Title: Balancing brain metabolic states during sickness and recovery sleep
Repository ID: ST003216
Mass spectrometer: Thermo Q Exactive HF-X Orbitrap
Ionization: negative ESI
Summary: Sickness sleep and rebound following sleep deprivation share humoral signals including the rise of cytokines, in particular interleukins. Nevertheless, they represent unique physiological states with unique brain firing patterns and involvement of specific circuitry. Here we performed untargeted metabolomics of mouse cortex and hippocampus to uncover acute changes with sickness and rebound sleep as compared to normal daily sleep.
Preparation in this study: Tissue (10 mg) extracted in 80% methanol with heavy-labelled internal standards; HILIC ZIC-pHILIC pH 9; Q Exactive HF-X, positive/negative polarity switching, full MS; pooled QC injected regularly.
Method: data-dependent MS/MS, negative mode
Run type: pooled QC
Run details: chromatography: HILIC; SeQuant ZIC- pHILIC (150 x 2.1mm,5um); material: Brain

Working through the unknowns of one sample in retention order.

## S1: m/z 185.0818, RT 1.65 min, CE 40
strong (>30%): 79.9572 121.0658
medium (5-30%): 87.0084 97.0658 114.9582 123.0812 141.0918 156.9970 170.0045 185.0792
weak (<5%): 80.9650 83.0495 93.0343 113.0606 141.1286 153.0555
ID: Tentative composition C9H13O4-. The spectrum may be mixed.

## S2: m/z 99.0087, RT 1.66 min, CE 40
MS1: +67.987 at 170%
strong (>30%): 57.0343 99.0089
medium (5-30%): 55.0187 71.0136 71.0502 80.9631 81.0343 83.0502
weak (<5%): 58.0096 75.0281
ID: Likely formula C4H4O3 ([M-H]-, ion C4H3O3-).

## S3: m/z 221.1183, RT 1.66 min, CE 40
strong (>30%): 93.0345 [C6H5O-] 137.0244 [C7H5O3- (loss of C6H12)] 221.1179 [C13H17O3- (precursor)]
medium (5-30%): 69.0343 [C4H5O-] 71.0502 [C4H7O-] 76.0189 78.9586 79.9572 96.9597 99.0811 [C6H11O-] 107.0497 [C7H7O-] 121.0294 [C7H5O2-] 149.0559 164.0828 177.0918 [C11H13O2- (loss of C2H4O)] 205.1215 206.1261
weak (<5%): 113.0969 [C7H13O-] 135.0434 150.0681 187.1168 189.0722
ID: Tentatively Hexyl salicylate, CCCCCCOC(=O)c1ccccc1O or a related isomer (C13H18O3, [M-H]-). Class: Benzene and substituted derivatives.
Ranked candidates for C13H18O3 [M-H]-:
Hexyl salicylate, CCCCCCOC(=O)c1ccccc1O, p=0.38
other, p=0.62
